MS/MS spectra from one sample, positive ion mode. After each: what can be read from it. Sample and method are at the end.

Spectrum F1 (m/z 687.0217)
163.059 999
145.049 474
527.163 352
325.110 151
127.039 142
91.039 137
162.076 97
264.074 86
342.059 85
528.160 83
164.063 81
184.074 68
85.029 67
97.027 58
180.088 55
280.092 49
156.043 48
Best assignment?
By mass alone: 162.076 C6H12NO4+, 145.049 C6H9O4+, 127.039 C6H7O3+, 91.039 C3H7O3+, 85.029 C4H5O2+. Formula: undetermined. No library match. Elutes at 0.2 min.

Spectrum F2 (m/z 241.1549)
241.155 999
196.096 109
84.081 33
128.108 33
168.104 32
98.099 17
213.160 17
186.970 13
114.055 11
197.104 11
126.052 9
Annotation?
The ion is C12H21N2O3+. This scan alone may not settle the call. Elutes at 0.4 min.

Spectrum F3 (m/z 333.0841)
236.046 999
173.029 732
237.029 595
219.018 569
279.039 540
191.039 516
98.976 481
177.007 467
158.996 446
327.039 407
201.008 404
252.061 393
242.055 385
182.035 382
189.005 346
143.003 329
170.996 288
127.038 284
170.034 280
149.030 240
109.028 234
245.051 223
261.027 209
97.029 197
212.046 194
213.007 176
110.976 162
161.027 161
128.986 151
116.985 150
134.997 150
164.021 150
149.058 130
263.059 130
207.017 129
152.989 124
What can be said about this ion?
By mass alone: 109.028 C6H5O2+, 97.029 C5H5O2+. Formula: undetermined. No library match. Elutes at 0.4 min.

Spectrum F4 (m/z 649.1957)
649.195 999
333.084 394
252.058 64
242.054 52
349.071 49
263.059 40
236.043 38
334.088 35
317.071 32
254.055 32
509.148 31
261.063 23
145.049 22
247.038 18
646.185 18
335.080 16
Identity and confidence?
The ion is C25H38NaO18+. Elutes at 0.4 min.

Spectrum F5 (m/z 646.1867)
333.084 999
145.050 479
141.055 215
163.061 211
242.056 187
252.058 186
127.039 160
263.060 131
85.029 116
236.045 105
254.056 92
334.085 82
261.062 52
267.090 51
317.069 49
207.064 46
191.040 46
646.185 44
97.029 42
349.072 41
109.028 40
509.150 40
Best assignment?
By mass alone: 145.050 C6H9O4+, 141.055 C7H9O3+, 127.039 C6H7O3+, 85.029 C4H5O2+. Formula: undetermined. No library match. Elutes at 0.4 min.

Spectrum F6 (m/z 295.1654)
175.039 999
207.066 993 C11H11O4+
147.044 680 C9H7O2+
119.049 320 C8H7O+
120.081 297 C8H10N+
176.043 110
157.041 83 C9H5N2O+
208.069 77
179.070 68 C10H11O3+
148.048 64
91.055 57 C7H7+
What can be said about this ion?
The ion is C15H23N2O4+. Confidence 0.99. Elutes at 1.5 min.

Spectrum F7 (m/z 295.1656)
175.039 999
207.065 928 C11H11O4+
147.044 506 C9H7O2+
119.049 280 C8H7O+
176.043 110
208.068 94
179.070 87 C10H11O3+
157.040 65 C9H5N2O+
91.055 64 C7H7+
148.047 52
Annotation?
The ion is C15H23N2O4+. Confidence 0.99. Elutes at 2.8 min.

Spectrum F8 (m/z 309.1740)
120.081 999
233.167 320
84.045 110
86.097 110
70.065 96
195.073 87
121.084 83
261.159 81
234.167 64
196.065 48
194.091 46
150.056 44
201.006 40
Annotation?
By mass alone: 120.081 C8H10N+, 86.097 C5H12N+, 84.045 C4H6NO+, 70.065 C4H8N+. Possible markers: 120.081 (phenylalanine immonium). Formula: undetermined. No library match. Elutes at 3.1 min.

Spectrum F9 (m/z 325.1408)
191.082 999 C10H11N2O2+ from *n1c(=O)c(=O)[nH]c2cc(C)c(C)cc21
307.131 136
192.084 131
175.087 98 C10H11N2O+
173.073 94
147.089 64
233.089 54
Which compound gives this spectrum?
Likely Quinoxalinedione + 2Methyl +, Cc1cc2[nH]c(=O)c(=O)n(CC(O)C(O)C(O)CO)c2cc1C (C15H20N2O6, [M+H]+). Confidence 0.79. Elutes at 3.2 min.
Structure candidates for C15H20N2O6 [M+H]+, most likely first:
- Quinoxalinedione + 2Methyl +, Cc1cc2[nH]c(=O)c(=O)n(CC(O)C(O)C(O)CO)c2cc1C (79%)
- Cc1cc2[nH]c(=O)c(=O)[nH]c2c(CC(O)C(O)C(O)CO)c1C (5%)
- something else (16%)

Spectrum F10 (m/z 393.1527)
216.087 999 C9H14NO5+
300.110 474 C14H14N5O3+
240.089 315 C12H10N5O+
230.106 188
246.098 115
301.112 108
217.090 89
204.086 66 C8H14NO5+
218.098 62
272.113 56 C12H18NO6+
241.090 51
268.074 51
393.152 51 C16H21N6O6+ (precursor)
333.128 41
What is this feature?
Tentatively COC(=O)NC(C(=O)OC)C(O)Cc1c(C)nc2n(C)c3nc[nH]c3c(=O)n12 (C16H20N6O6, [M+H]+). Likely class: Carboxylic acids and derivatives. Confidence 0.66. Elutes at 3.3 min.
Structure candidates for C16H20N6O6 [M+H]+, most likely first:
- COC(=O)NC(C(=O)OC)C(O)Cc1c(C)nc2n(C)c3nc[nH]c3c(=O)n12 (66%)
- COC(=O)NC(CC(O)c1c(C)nc2n(C)c3nc[nH]c3c(=O)n12)C(=O)OC (in silico) (3%)
- something else (31%)

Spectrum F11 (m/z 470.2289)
220.097 999 C12H14NO3+
163.039 941 C9H7O3+
308.197 512 C16H26N3O3+
470.229 385 C25H32N3O6+ (precursor)
291.170 153 C16H23N2O3+
221.100 136
234.112 123 C13H16NO3+
309.200 105
164.042 99
145.029 44 C9H5O2+
135.044 43 C8H7O2+
146.165 40 C7H20N3+
What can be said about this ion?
[M+H]+ of C25H31N3O6; a weak lead is NCCCN(CCCCNC(=O)C=Cc1ccc(O)c(O)c1)C(=O)C=Cc1ccc(O)c(O)c1 or something close to it. Confidence 0.52. Elutes at 3.5 min.
Structure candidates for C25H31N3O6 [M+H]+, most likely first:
- Di-caffeoyl-spermidine, O=C(C=Cc1ccc(O)c(O)c1)NCCCCNCCCNC(=O)C=Cc1ccc(O)c(O)c1 (30%)
- NCCCCN(CCCNC(=O)C=Cc1ccc(O)c(O)c1)C(=O)C=Cc1ccc(O)c(O)c1 (11%)
- NCCCN(CCCCNC(=O)C=Cc1ccc(O)c(O)c1)C(=O)C=Cc1ccc(O)c(O)c1 (6%)
- something else (53%)

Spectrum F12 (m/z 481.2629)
177.054 999 C10H9O3+
481.262 796 C20H42NaO11+ (precursor)
234.113 783
308.198 537 C18H28O4+•
163.039 336 C9H7O3+
145.028 268 C9H5O2+
322.212 145
235.115 87
309.200 72
305.184 67
291.173 56
220.096 55
251.141 52
178.059 51
146.166 49
Best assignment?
Likely decaethylene glycol, OCCOCCOCCOCCOCCOCCOCCOCCOCCOCCO (C20H42O11, [M+Na]+). This ion alone may not settle the call. Confidence 0.71. Elutes at 3.6 min.

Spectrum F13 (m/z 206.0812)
146.060 999 C9H8NO+
128.049 262 C9H6N+
132.044 118 C8H6NO+
147.063 82
Best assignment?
Tentatively Methyl oxindole-3-acetate, COC(=O)CC1C(=O)Nc2ccccc21 (C11H11NO3, [M+H]+). Confidence 0.70. Elutes at 3.9 min.
Structure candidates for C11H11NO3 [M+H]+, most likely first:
- Methyl oxindole-3-acetate, COC(=O)CC1C(=O)Nc2ccccc21 (70%)
- 2-(4-oxo-2,3-dihydro-1H-quinolin-2-yl)acetic acid, O=C(O)CC1CC(=O)c2ccccc2N1 (4%)
- something else (26%)

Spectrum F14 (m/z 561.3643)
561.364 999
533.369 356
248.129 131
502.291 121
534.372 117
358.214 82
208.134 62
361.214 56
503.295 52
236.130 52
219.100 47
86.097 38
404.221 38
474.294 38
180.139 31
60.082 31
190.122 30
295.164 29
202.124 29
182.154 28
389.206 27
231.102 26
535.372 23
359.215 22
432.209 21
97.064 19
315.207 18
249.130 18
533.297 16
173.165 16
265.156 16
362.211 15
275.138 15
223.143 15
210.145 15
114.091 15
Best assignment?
Losses from the precursor: CO to 533.369, C3H9N to 502.291. Formula: undetermined. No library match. Elutes at 4.3 min.

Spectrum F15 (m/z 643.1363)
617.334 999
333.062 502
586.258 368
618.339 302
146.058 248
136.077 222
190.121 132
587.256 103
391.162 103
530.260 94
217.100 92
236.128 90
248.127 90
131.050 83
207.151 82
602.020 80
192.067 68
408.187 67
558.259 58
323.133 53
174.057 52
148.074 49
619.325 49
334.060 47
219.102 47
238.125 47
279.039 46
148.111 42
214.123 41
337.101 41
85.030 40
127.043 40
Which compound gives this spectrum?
Tentative composition C24H28N8NaO8S2+. This scan alone may not settle the call. Much of the strong signal is not assigned to this ion. Elutes at 4.4 min.

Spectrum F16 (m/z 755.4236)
593.370 999 C33H53O9+
431.316 980 C27H43O4+
287.200 752 C19H27O2+
449.257 644
269.191 428 C19H25O+
432.319 391
594.370 369
299.233 288
413.304 279 C27H41O3+
450.254 271
251.180 213 C19H23+
281.227 177 C21H29+
85.029 154 C4H5O2+
97.067 153
414.303 150
755.424 148 C39H63O14+ (precursor)
270.195 142
147.116 118 C11H15+
115.077 115
127.037 115
595.374 95
145.050 87 C6H9O4+
271.205 86 C19H27O+
109.065 75 C7H9O+
167.106 72 C10H15O2+
288.206 71
146.056 62
121.102 60 C9H13+
252.180 56
241.197 55
622.033 54
300.242 53
433.326 52
Annotation?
C39H63O14+; most likely C39H62O14 as [M+H]+. No structure assigned. Confidence 0.89. Elutes at 4.4 min.
Structure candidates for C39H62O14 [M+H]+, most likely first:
- Pamaqueside, CC1CCC2(OC1)OC1CC3C4CCC5CC(OC6OC(CO)C(OC7OC(CO)C(O)C(O)C7O)C(O)C6O)CCC5(C)C4C(=O)CC3(C)C1C2C (47%)
- Agavoside B, CC1CCC2(OC1)OC1CC3C4CCC5CC(OC6OC(CO)C(OC7OC(CO)C(O)C(O)C7O)C(O)C6O)CCC5(C)C4CC(=O)C3(C)C1C2C (10%)
- something else (43%)

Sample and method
Source given for the study: food metagenome
Mass spectrometer: maXis
Study design: Global FoodOmics survey of thousands of food and beverage samples, ethanol-extracted and profiled by untargeted LC-MS/MS. It includes a cider fermentation time series of apple juice and skin sampled over fermentation days across orchards and apple varieties.
Extract: ethanol-water
Material: food
Method: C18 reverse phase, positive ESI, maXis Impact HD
Study: GFOP - Food - Plate1-26;28
